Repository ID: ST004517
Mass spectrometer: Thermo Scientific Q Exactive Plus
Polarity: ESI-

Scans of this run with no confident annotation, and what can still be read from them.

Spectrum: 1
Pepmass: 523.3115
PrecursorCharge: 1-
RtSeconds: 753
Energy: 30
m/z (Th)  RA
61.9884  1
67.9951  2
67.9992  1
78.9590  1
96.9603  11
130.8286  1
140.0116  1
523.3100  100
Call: Tentative composition C29H47O6S-. This scan alone may not settle the call. (p = 0.72)

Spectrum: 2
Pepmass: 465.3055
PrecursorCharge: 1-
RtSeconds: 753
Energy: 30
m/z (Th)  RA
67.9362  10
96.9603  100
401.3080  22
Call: Tentatively cholesterol sulfate, CC(C)CCCC(C)C1CCC2C3CC=C4CC(OS(=O)(=O)O)CCC4(C)C3CCC12C or a related isomer (C27H46O4S, [M-H]-). (p = 0.65) The spectrum may be mixed.
Ranked candidates for C27H46O4S [M-H]-: cholesterol sulfate, CC(C)CCCC(C)C1CCC2C3CC=C4CC(OS(=O)(=O)O)CCC4(C)C3CCC12C (0.30); CC(CCC(C)(C)C)C1CCC2C3CC=C4CC(OS(=O)(=O)O)CCC4(C)C3CCC12C (0.04); other (0.66)

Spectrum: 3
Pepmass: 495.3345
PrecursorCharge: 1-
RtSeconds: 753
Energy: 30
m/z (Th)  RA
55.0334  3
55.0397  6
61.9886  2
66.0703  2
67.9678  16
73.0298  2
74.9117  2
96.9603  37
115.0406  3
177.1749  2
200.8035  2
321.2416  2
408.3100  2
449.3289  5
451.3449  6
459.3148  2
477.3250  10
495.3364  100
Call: Neutral losses: CO2 to 451.3449, CH2O2 to 449.3289. No confident formula. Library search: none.

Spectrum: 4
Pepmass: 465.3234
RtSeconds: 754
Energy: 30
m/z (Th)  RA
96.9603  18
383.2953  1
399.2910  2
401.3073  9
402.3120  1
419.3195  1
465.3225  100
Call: Neutral losses: CH2O2 + H2O to 401.3073. Fragments: 401.3073 C26H41O3-, 399.2910 C26H39O3-, 383.2953 C26H39O2-. Tentative composition C27H45O6-. The spectrum may be mixed.

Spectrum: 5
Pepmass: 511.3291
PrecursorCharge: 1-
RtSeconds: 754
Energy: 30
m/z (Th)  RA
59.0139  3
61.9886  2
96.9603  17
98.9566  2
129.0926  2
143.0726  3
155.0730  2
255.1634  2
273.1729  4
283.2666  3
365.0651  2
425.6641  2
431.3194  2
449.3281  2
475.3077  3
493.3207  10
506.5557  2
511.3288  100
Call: Neutral losses: 2 H2O to 475.3077. Tentative composition C28H47O8-. This scan alone may not settle the call.

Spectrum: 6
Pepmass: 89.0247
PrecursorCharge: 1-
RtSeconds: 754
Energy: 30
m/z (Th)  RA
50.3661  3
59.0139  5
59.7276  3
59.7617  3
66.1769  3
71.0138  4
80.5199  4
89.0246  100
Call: Neutral losses: H2O to 71.0138, CH2O to 59.0139. Peaks explained: 71.0138 C3H3O2-, 59.0139 C2H3O2-. Tentatively Glyceraldehyde, O=CC(O)CO or a related isomer (C3H6O3, [M-H]-).

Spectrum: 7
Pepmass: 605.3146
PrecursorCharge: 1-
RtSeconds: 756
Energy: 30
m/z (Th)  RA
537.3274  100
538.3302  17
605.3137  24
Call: Ranked ion formulas (unconfirmed): C27H50N4O7PS- 0.56. If right, neutral C27H51N4O7PS, [M-H]-. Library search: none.

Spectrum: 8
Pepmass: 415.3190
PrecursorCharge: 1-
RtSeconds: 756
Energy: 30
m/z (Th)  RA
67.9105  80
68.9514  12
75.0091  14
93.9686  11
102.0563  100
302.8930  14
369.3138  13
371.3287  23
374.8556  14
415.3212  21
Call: Neutral losses: CO2 to 371.3287, CH2O2 to 369.3138. No confident formula. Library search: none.
